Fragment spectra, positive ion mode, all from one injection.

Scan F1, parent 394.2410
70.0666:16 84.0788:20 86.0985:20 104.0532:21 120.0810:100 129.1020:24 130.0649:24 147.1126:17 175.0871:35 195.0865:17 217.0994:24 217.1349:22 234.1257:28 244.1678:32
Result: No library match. No confident formula. Small ions: 147.1126 C6H15N2O2+, 120.0810 C8H10N+, 70.0666 C4H8N+. Often a marker: 120.0810 (phenylalanine immonium), 70.0666 (proline immonium); isomers are possible. Observed at 194 s.

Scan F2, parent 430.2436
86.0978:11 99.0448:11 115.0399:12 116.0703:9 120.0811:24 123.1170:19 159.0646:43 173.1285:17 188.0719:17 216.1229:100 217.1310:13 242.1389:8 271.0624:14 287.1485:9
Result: Likely COC(=O)CCC(=O)OCCN1C(C)(C)CC(OC(=O)CCC(=O)OC)CC1(C)C (C21H35NO8, [M+H]+). A better scan would help confirm this. Observed at 205 s.
Assigned peaks: 86.0978: C5H12N+; 99.0448: C5H7O2+; 115.0399: C5H7O3+ from *C(=O)CCC(=O)OC; 116.0703: C5H10NO2+; 120.0811: C8H10N+; 123.1170: C9H15+; 159.0646: C7H11O4+ from *CCOC(=O)CCC(=O)OC; 188.0719: C11H10NO2+; 216.1229: C10H18NO4+; 242.1389: C12H20NO4+; 287.1485: C14H23O6+
Ranked candidates for C21H35NO8 [M+H]+: COC(=O)CCC(=O)OCCN1C(C)(C)CC(OC(=O)CCC(=O)OC)CC1(C)C 72%; not listed 28%

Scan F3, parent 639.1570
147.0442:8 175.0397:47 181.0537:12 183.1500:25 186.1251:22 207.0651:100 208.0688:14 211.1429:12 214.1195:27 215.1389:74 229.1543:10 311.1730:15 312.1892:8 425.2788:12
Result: Likely formula C28H30O17 ([M+H]+, ion C28H31O17+). Class: Organooxygen compounds. A better scan would help confirm this. Observed at 209 s.
Assigned peaks: 147.0442: C9H7O2+; 175.0397: C10H7O3+; 207.0651: C11H11O4+

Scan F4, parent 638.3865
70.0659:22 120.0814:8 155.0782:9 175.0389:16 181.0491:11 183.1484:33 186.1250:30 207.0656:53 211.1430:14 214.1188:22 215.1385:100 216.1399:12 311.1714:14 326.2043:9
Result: Best ion formula, uncertain: C30H52N7O8+. Observed at 210 s.
Assigned peaks: 70.0659: C4H8N+; 120.0814: C8H10N+; 175.0389: C10H7O3+; 186.1250: C8H16N3O2+; 207.0656: C11H11O4+; 214.1188: C9H16N3O3+; 326.2043: C11H28N5O6+

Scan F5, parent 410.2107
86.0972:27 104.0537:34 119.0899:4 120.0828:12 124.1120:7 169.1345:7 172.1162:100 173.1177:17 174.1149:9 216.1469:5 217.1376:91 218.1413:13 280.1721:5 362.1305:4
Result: Likely formula C20H31N3O4S ([M+H]+, ion C20H32N3O4S+). Class: Polypeptides. Observed at 212 s.
Assigned peaks: 86.0972: C5H12N+; 104.0537: C4H10NS+; 119.0899: C6H15S+; 124.1120: C8H14N+; 169.1345: C9H17N2O+; 172.1162: C9H18NS+; 217.1376: C10H21N2OS+
Ranked candidates for C20H31N3O4S [M+H]+: Met-Leu-Phe acetate salt, CSCCC(N)C(=O)NC(CC(C)C)C(=O)NC(Cc1ccccc1)C(=O)O 30%; Met-Ile-Phe, CCC(C)C(NC(=O)C(N)CCSC)C(=O)NC(Cc1ccccc1)C(=O)O 10%; not listed 60%

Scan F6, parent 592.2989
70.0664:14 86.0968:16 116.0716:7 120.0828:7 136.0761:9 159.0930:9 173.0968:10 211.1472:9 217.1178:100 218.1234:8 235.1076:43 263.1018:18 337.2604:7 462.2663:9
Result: Likely formula C28H41N5O9 ([M+H]+, ion C28H42N5O9+). A better scan would help confirm this. Observed at 212 s.
Assigned peaks: 70.0664: C4H8N+; 86.0968: C5H12N+; 116.0716: C5H10NO2+; 136.0761: C8H10NO+; 159.0930: C10H11N2+; 173.0968: C12H13O+; 211.1472: C16H19+; 235.1076: C12H15N2O3+

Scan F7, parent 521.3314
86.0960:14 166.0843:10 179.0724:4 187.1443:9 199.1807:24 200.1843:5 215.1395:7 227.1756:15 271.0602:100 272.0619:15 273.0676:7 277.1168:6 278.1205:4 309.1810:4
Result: Best ion formula, uncertain: C27H45N4O6+. A better scan would help confirm this. Observed at 221 s.
Assigned peaks: 86.0960: C5H12N+; 187.1443: C9H19N2O2+; 199.1807: C11H23N2O+; 215.1395: C10H19N2O3+; 227.1756: C12H23N2O2+; 271.0602: C15H11O5+; 277.1168: C9H17N4O6+; 278.1205: C18H16NO2+

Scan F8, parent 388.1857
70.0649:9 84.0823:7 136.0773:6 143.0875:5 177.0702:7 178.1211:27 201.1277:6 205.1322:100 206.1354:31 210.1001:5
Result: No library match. No confident formula. Small ions: 136.0773 C8H10NO+, 84.0823 C5H10N+, 70.0649 C4H8N+. Observed at 222 s.

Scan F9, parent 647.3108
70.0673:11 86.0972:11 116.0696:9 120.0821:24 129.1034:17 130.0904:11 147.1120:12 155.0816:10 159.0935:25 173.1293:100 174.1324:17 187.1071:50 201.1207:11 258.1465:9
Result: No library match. No confident formula. Small ions: 129.1034 C6H13N2O+, 120.0821 C8H10N+, 86.0972 C5H12N+. Often a marker: 120.0821 (phenylalanine immonium); isomers are possible. Observed at 223 s.

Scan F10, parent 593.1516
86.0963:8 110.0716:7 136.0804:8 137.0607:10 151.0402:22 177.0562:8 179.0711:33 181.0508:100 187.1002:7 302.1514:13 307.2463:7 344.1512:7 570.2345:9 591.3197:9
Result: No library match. No confident formula. Small ions: 86.0963 C5H12N+. Observed at 224 s.

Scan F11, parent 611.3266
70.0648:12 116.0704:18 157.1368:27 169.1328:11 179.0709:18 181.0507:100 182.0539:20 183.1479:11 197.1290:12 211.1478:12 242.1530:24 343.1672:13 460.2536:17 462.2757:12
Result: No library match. No confident formula. Small ions: 116.0704 C5H10NO2+, 70.0648 C4H8N+. Observed at 229 s.

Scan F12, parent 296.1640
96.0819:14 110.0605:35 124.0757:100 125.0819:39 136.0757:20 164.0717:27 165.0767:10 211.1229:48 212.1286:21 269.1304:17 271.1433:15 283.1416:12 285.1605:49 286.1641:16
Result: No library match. No confident formula. Small ions: 96.0819 C6H10N+. Observed at 248 s.

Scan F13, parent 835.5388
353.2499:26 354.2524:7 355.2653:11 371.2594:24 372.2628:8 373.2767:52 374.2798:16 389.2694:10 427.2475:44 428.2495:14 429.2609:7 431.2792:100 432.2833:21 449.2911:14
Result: Ion formula C48H76NaO10+; adduct and structure open. Class: Steroids and steroid derivatives. Observed at 281 s.
Assigned peaks: 353.2499: C24H33O2+; 355.2653: C24H35O2+; 373.2767: C24H37O3+
Ranked candidates for C24H38O5 [2M+Na]+: 3-Dehydrocholic acid, CC(CCC(=O)O)C1CCC2C3C(O)CC4CC(=O)CCC4(C)C3CC(O)C12C 22%; not listed 78%

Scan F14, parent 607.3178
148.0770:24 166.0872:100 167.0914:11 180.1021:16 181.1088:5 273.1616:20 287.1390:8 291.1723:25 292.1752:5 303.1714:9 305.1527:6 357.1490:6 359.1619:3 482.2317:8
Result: Likely formula C33H42N4O7 ([M+H]+, ion C33H43N4O7+). Observed at 287 s.
Assigned peaks: 148.0770: C9H10NO+; 166.0872: C9H12NO2+; 180.1021: C10H14NO2+; 273.1616: C16H21N2O2+; 287.1390: C16H19N2O3+; 291.1723: C16H23N2O3+; 303.1714: C17H23N2O3+; 357.1490: C24H21O3+

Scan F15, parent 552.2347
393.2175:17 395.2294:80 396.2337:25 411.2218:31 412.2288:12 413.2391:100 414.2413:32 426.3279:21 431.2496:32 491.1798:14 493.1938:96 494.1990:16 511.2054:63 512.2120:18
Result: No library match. Candidate ion formulas, none certain: C28H39KN3O4S+ (90% of fragment height). Observed at 290 s.

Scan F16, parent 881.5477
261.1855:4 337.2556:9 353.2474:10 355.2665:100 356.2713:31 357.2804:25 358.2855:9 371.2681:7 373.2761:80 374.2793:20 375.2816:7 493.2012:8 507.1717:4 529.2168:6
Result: Best ion formula, uncertain: C49H78NaO12+. Another ion of the same compound would help confirm this. Observed at 291 s.
Assigned peaks: 337.2556: C24H33O+; 355.2665: C24H35O2+; 373.2761: C24H37O3+

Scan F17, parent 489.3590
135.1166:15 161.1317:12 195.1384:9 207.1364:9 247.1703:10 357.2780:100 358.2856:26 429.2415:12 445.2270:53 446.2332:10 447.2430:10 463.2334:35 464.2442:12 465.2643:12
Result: Best ion formula, uncertain: C30H49O5+. Observed at 311 s.
Assigned peaks: 135.1166: C10H15+; 195.1384: C12H19O2+; 247.1703: C16H23O2+; 357.2780: C24H37O2+

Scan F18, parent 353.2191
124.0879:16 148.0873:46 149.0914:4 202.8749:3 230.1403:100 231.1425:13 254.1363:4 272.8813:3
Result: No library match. Candidate ion formulas, none certain: C17H29N4O4+ (78% of fragment height). Observed at 732 s.

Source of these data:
Organism or sample type: Acinonyx jubatus
MS platform: maXis
Study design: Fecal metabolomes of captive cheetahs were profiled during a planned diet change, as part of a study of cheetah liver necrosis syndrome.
Sample metadata: material: feces; treatment: beef-only diet; method: C18 UHPLC, maXis Q-TOF, positive mode; extract: 50% methanol
Title: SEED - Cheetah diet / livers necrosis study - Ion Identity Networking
Tags: cheetah, liver, diet, food, fecal
